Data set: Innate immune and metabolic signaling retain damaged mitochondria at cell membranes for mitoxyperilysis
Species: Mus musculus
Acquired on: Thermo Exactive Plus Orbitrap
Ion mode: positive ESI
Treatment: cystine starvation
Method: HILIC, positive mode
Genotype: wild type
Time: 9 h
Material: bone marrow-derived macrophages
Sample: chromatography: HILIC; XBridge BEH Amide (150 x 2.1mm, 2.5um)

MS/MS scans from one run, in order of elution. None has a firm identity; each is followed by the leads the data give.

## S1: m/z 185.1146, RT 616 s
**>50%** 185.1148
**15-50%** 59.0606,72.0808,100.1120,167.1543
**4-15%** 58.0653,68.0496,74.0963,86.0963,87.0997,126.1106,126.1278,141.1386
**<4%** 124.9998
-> Fragments with one fitting formula: 74.0963 C4H12N+.

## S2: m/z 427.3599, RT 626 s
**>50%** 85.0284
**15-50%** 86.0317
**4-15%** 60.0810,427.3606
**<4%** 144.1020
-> Composition C25H48NO4+; not identified further. The selected precursor is its M+1 isotope peak. Confidence 0.98.

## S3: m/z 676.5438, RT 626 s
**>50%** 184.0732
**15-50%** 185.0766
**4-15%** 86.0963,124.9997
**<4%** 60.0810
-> Composition C37H76N2O6P+; not identified further. The selected precursor is its M+1 isotope peak. Confidence 0.93.

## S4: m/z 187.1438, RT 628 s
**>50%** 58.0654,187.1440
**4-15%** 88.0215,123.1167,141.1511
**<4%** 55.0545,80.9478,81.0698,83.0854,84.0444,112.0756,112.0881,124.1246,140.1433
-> [M+H]+ of C9H18N2O2; best candidate, uncertain: 2,2,6,6-tetramethyl-4-nitropiperidine, CC1(C)CC([N+](=O)[O-])CC(C)(C)N1. Confidence 0.61.
Assigned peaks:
187.1440 precursor
112.0756 C6H10NO+
83.0854 C6H11+
58.0654 C3H8N+
Candidates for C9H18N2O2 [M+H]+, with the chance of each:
2,2,6,6-tetramethyl-4-nitropiperidine, CC1(C)CC([N+](=O)[O-])CC(C)(C)N1, p=61%
not listed, p=39%

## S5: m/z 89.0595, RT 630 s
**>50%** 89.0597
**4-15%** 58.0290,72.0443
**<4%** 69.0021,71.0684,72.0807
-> Tentative composition C4H9O2+. Possibly formed in the source.

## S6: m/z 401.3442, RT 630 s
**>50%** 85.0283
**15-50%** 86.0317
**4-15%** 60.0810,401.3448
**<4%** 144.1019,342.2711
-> Composition C23H46NO4+; not identified further. The selected precursor is its M+1 isotope peak. Confidence 0.98.

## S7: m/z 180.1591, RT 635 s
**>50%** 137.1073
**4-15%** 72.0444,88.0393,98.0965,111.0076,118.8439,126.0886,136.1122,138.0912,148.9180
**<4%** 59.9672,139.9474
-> Unassigned.

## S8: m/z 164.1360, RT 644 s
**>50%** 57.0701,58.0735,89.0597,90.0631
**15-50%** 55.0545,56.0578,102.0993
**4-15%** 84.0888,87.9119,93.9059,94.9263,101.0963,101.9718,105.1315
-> No annotation.

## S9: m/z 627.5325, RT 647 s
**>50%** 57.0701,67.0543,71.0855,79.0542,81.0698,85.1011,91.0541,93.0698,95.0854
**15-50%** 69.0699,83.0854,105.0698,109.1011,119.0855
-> Tentative composition C41H71O4+. Confidence 0.51.
Assigned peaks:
119.0855 C9H11+
109.1011 C8H13+
105.0698 C8H9+
95.0854 C7H11+
93.0698 C7H9+
91.0541 C7H7+
85.1011 C6H13+
83.0854 C6H11+
81.0698 C6H9+
79.0542 C6H7+
71.0855 C5H11+
69.0699 C5H9+
67.0543 C5H7+
57.0701 C4H9+

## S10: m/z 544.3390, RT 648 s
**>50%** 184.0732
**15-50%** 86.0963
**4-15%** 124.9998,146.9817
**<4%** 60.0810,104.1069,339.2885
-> A weak lead: LPC 20:4, C28H50NO7P, [M+H]+. Confidence 0.52.
Assigned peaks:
184.0732 C5H15NO4P+
124.9998 C2H6O4P+
86.0963 C5H12N+

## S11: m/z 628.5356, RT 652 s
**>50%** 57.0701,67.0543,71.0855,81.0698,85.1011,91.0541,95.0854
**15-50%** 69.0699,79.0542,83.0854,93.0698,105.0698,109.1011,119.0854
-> Fragments with one fitting formula: 119.0854 C9H11+, 109.1011 C8H13+, 105.0698 C8H9+, 95.0854 C7H11+, 93.0698 C7H9+, 91.0541 C7H7+, 85.1011 C6H13+, 83.0854 C6H11+, 81.0698 C6H9+, 79.0542 C6H7+, 71.0855 C5H11+, 69.0699 C5H9+, 67.0543 C5H7+, 57.0701 C4H9+. Often a marker: 91.0541 (benzyl or tropylium); isomers are possible.

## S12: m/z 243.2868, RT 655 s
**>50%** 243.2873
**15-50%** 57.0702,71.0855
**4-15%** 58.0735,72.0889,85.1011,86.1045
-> Composition C16H36N+; not identified further. Class: Organonitrogen compounds. The selected precursor is its M+1 isotope peak. Confidence 0.98.

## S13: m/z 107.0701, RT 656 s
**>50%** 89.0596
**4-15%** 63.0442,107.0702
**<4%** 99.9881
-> Ion C4H11O3+, likely [M+H]+ of C4H10O3; structure open. Confidence 0.77.
Assigned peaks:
107.0702 precursor
89.0596 C4H9O2+
63.0442 C2H7O2+
Candidates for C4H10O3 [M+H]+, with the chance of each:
Diethylene glycol, OCCOCCO, p=38%
1,2,4-Butanetriol, OCCC(O)CO, p=24%
3-methoxypropane-1,2-diol, COCC(O)CO, p=10%
not listed, p=28%

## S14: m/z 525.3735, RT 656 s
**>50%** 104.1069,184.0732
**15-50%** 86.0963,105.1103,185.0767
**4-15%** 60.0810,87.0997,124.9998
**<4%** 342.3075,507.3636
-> Composition C26H55NO7P+; not identified further. The selected precursor is its M+1 isotope peak. Confidence 0.98.

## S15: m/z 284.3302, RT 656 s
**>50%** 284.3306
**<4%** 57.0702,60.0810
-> Ion C19H42N+, likely [M]+ of C19H42N; structure open. Class: Organonitrogen compounds. Confidence 0.99.
Assigned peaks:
284.3306 precursor
60.0810 C3H10N+
57.0702 C4H9+
Candidates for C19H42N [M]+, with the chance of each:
cetrimonium, CCCCCCCCCCCCCCCC[N+](C)(C)C, p=17%
not listed, p=83%

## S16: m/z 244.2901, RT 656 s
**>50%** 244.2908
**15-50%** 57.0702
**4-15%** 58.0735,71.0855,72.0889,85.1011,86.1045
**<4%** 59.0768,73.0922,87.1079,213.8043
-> Tentative composition C16H36N+. Class: Organonitrogen compounds. The selected precursor is its M+2 isotope peak. Confidence 0.88.

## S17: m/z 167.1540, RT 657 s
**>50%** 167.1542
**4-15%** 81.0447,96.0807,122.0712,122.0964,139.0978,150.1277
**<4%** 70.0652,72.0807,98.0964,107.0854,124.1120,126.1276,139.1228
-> Tentative composition C10H19N2+. Class: Organonitrogen compounds. Confidence 0.89.
Assigned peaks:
167.1542 precursor
150.1277 C10H16N+
139.1228 C8H15N2+
126.1276 C8H16N+
124.1120 C8H14N+
122.0964 C8H12N+
107.0854 C8H11+
98.0964 C6H12N+
96.0807 C6H10N+
81.0447 C4H5N2+
72.0807 C4H10N+
70.0652 C4H8N+

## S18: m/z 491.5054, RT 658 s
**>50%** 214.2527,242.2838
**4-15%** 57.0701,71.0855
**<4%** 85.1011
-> Fragments with one fitting formula: 71.0855 C5H11+, 57.0701 C4H9+.

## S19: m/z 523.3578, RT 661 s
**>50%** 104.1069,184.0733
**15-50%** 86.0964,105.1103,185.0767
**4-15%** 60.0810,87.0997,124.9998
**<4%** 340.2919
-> Composition C26H53NO7P+; not identified further. The selected precursor is its M+1 isotope peak. Confidence 0.98.

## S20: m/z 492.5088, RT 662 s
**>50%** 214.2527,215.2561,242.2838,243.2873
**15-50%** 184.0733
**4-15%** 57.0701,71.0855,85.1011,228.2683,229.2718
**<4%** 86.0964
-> Fragments with one fitting formula: 85.1011 C6H13+, 71.0855 C5H11+, 57.0701 C4H9+.

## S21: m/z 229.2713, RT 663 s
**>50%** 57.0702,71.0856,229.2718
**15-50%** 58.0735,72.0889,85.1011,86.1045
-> Composition C15H34N+; not identified further. Class: Organonitrogen compounds. The selected precursor is its M+1 isotope peak. Confidence 0.98.

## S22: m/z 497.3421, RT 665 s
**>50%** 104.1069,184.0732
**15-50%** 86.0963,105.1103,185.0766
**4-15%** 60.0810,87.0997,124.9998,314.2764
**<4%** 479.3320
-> Composition C24H51NO7P+; not identified further. Class: Glycerophospholipids. The selected precursor is its M+1 isotope peak. Confidence 0.98.

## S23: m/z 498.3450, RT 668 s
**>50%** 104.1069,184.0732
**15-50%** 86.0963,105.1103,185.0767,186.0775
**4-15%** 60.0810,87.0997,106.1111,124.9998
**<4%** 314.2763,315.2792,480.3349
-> Tentative composition C24H51NO7P+. The selected precursor is its M+2 isotope peak. Confidence 0.90.

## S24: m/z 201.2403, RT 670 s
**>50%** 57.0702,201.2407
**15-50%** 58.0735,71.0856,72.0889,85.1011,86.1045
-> Composition C13H30N+; not identified further. Class: Organonitrogen compounds. The selected precursor is its M+1 isotope peak. Confidence 0.98.

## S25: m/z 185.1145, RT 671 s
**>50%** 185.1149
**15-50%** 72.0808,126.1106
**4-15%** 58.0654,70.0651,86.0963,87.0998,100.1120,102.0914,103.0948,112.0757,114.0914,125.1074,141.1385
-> Fragments with one fitting formula: 125.1074 C7H13N2+, 114.0914 C6H12NO+, 112.0757 C6H10NO+.

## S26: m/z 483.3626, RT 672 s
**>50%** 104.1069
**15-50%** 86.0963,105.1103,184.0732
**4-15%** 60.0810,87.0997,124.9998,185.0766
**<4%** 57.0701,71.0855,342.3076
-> A weak lead: LPC O-16:0, C24H52NO6P, [M+H]+. The selected precursor is its M+1 isotope peak. Confidence 0.64.

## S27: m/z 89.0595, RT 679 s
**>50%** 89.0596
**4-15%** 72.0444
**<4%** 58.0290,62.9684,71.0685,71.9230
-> Tentative composition C4H9O2+. Possibly formed in the source.

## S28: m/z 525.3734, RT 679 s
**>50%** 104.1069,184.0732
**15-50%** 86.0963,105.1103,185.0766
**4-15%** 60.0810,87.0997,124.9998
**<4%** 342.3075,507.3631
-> Composition C26H55NO7P+; not identified further. Class: Glycerophospholipids. The selected precursor is its M+1 isotope peak. Confidence 0.98.

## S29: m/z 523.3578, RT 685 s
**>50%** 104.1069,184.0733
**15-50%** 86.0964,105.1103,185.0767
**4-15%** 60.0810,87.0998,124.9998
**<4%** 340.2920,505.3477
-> Composition C26H53NO7P+; not identified further. Class: Glycerophospholipids. The selected precursor is its M+1 isotope peak. Confidence 0.98.
